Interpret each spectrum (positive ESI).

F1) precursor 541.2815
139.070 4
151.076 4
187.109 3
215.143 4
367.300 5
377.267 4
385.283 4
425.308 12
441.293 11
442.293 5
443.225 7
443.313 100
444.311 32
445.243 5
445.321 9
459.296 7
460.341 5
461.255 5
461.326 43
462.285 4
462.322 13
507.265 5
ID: Neutral losses: SO3 to 461.326. Main product ions: 461.326 C26H46NaO5+, 445.243 C26H37O4S+, 443.313 C26H44NaO4+, 151.076 C9H11O2+. Best ion formula, uncertain: C26H46NaO8S+. Observed at 4.2 min.

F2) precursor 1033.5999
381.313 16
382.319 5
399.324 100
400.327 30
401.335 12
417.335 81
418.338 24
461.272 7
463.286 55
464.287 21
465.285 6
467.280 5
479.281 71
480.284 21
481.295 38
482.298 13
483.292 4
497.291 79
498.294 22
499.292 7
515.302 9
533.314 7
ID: The ion is C52H91N2O14S2+. What was isolated is the M+2 isotope of that ion. Observed at 4.6 min.

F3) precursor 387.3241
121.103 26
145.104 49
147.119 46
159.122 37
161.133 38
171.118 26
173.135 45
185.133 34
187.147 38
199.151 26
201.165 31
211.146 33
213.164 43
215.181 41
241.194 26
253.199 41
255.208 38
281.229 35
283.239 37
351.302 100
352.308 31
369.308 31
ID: Neutral losses: 2 H2O to 351.302. Likely formula C26H46O4 ([M+H-2H2O]+, ion C26H43O2+). Observed at 4.8 min.

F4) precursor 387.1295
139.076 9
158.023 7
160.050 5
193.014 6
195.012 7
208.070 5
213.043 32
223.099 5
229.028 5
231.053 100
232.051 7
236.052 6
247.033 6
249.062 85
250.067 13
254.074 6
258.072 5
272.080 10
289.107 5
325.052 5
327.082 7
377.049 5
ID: Formula candidates: C18H19N4O6+ (96% of fragment height). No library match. Observed at 2.9 min.

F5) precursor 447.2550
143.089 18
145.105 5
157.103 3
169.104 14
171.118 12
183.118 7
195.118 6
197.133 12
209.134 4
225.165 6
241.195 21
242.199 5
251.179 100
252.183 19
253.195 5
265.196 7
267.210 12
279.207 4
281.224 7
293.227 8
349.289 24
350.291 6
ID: Best ion formula, uncertain: C22H39O9+. This scan alone may not settle the call. Observed at 4.6 min.

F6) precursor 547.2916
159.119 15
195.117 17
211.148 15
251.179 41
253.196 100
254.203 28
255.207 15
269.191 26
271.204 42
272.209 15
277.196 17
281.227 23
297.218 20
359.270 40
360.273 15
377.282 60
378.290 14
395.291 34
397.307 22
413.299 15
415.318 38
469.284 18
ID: Best ion formula, uncertain: C27H47O9S+. Another ion of the same compound would help confirm this. Observed at 4.4 min.

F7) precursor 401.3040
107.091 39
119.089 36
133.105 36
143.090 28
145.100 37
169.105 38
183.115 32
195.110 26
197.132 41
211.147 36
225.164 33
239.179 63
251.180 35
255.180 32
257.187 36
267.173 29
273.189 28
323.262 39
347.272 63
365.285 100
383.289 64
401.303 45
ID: Neutral losses: 2 H2O to 365.285, 3 H2O to 347.272. Fragments: 365.285 C26H37O+, 239.179 C18H23+. The ion is C26H41O3+. Much of the strong signal is not assigned to this ion. Observed at 4.4 min.

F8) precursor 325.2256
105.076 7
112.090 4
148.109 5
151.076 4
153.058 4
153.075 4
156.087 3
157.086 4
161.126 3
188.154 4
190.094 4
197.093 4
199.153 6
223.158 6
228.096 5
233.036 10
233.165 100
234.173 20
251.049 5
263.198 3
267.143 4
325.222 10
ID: Likely Denatonium, CC[N+](CC)(CC(=O)Nc1c(C)cccc1C)Cc1ccccc1 (C21H29N2O, [M]+). Observed at 4.4 min.
Possible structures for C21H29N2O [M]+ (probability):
- Denatonium, CC[N+](CC)(CC(=O)Nc1c(C)cccc1C)Cc1ccccc1, p=0.79
- something else, p=0.21

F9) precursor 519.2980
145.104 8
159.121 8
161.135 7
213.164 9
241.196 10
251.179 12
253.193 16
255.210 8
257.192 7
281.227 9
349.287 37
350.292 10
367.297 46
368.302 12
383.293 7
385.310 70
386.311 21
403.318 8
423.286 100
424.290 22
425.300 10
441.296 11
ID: The ion is C26H47O8S+. Much of the strong signal is not assigned to this ion. Observed at 4.5 min.

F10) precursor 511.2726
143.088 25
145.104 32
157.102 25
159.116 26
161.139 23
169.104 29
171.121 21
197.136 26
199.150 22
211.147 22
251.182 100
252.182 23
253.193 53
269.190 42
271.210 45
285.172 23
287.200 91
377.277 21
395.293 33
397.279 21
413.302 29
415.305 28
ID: Fragments with one fitting formula: 161.139 C6H17N4O+. No confident formula. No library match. Observed at 4.4 min.

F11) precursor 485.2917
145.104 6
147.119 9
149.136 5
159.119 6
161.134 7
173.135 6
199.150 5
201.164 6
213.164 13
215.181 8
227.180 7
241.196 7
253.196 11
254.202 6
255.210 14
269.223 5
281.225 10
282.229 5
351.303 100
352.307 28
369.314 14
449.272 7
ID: The ion is C26H45O6S+. Much of the strong signal is not assigned to this ion. Observed at 4.8 min.

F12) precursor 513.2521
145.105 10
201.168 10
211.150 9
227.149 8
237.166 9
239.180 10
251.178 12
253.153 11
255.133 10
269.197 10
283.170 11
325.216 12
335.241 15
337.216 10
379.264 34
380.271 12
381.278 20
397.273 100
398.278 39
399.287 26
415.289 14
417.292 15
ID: Best ion formula, uncertain: C26H41O8S+. Another ion of the same compound would help confirm this. Observed at 4.1 min.

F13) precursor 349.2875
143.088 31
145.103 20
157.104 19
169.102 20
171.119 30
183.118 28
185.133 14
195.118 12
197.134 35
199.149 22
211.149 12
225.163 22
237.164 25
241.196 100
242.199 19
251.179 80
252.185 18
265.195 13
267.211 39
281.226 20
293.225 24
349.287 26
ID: Neutral losses: C4H8 to 293.225, C5H8 to 281.226. Best ion formula, uncertain: C26H37+. Possibly formed in the source. Observed at 4.6 min.

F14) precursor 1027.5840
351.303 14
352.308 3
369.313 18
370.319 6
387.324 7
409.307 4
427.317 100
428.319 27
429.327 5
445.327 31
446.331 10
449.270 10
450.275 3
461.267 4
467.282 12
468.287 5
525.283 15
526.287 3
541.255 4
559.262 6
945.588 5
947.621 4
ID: Likely formula C26H46O7S ([2M+Na]+, ion C52H92NaO14S2+). Another ion of the same compound would help confirm this. Observed at 4.8 min.

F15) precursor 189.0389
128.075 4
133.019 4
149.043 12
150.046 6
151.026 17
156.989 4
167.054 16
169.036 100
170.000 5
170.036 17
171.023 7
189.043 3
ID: Best ion formula, uncertain: C6H6N4NaO2+. Another ion of the same compound would help confirm this. Much of the strong signal is not assigned to this ion. Observed at 3.1 min.

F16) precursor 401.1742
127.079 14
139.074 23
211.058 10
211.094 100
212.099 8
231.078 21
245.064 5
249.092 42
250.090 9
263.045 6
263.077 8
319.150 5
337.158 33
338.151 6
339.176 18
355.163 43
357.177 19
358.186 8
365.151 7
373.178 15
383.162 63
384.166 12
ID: Neutral losses: H2O to 383.162, CO to 373.178, CH2O2 + H2O to 337.158. No confident formula. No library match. Observed at 3.4 min.

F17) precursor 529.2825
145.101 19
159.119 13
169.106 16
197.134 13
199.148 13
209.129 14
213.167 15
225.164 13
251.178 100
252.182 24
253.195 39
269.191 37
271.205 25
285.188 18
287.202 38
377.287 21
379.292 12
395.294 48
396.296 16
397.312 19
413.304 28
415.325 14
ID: The ion is C27H45O8S+. This scan alone may not settle the call. Observed at 4.4 min.

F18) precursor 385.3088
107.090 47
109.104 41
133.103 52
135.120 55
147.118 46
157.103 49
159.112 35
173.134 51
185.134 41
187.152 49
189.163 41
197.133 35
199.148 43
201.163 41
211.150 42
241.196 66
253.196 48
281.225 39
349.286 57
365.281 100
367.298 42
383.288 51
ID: Neutral losses: H2O to 367.298, 2 H2O to 349.286. Peaks explained: 367.298 C26H39O+, 349.286 C26H37+, 253.196 C19H25+, 241.196 C18H25+, 199.148 C15H19+, 147.118 C11H15+. The ion is C26H41O2+. Observed at 4.5 min.

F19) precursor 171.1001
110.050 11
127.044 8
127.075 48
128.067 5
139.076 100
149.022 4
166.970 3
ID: The ion is C5H11N6O+. This scan alone may not settle the call. Much of the strong signal is not assigned to this ion. Observed at 0.4 min.

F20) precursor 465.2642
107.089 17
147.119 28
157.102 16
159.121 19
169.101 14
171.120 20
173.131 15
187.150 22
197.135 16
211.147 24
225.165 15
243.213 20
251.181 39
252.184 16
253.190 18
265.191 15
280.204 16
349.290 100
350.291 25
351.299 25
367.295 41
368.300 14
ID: Best ion formula, uncertain: C26H41O5S+. This scan alone may not settle the call. Observed at 4.2 min.

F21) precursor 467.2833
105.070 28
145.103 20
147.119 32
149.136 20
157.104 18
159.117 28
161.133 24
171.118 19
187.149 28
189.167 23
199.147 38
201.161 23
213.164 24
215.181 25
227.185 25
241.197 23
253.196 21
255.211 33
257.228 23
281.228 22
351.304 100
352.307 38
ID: Assigned ions: 351.304 C23H43S+, 255.211 C19H27+, 199.147 C15H19+, 187.149 C14H19+, 147.119 C8H19S+, 105.070 C8H9+. Likely formula C26H46O7S ([M+H-2H2O]+, ion C26H43O5S+). Observed at 4.4 min.

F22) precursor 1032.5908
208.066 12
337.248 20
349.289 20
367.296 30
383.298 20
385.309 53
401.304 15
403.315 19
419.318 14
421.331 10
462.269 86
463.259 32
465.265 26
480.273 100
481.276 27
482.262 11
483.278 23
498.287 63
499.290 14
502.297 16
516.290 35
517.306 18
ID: The ion is C52H91N2O14S2+. What was isolated is the M+1 isotope of that ion. Observed at 4.3 min.

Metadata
Source given for the study: animalia
Instrument: maXis
Preparation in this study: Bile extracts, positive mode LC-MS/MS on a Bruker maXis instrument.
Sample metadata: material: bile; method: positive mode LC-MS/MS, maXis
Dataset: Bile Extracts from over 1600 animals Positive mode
Tags: Bile Acids, Animals, Bile Salts
